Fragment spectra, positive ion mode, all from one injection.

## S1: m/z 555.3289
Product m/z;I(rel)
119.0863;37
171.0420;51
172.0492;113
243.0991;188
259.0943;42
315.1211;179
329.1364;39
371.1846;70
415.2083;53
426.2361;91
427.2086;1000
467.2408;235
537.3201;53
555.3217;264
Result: Formula candidates: C31H48NaO7+ (score 0.50, explains 85%). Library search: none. Elutes at 504 s.

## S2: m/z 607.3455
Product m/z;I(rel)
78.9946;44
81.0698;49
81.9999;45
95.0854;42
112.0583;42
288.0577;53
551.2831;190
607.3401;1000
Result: Mass differences fit C4H8 to 551.2831. Small ions: 95.0854 C7H11+, 81.0698 C6H9+. No confident formula. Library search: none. Elutes at 521 s.

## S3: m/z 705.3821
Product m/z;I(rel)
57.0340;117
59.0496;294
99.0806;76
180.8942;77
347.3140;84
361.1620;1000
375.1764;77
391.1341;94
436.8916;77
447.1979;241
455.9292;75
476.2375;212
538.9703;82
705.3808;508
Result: Ion formula probably C36H58NaO12+. Elutes at 534 s.

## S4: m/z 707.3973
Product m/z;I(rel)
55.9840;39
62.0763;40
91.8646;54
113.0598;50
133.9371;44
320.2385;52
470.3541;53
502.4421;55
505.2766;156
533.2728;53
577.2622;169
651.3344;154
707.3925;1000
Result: Mass differences fit C4H8 to 651.3344. Small ions: 113.0598 C6H9O2+. No confident formula. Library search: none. Elutes at 539 s.

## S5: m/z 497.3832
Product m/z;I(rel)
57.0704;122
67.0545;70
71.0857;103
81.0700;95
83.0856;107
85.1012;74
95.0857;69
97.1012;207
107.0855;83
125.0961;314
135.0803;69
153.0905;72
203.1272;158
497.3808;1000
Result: Ion formula probably C29H53O6+. Elutes at 547 s.

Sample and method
Source given for the study: environmental samples
Acquired on: Q Exactive
Method: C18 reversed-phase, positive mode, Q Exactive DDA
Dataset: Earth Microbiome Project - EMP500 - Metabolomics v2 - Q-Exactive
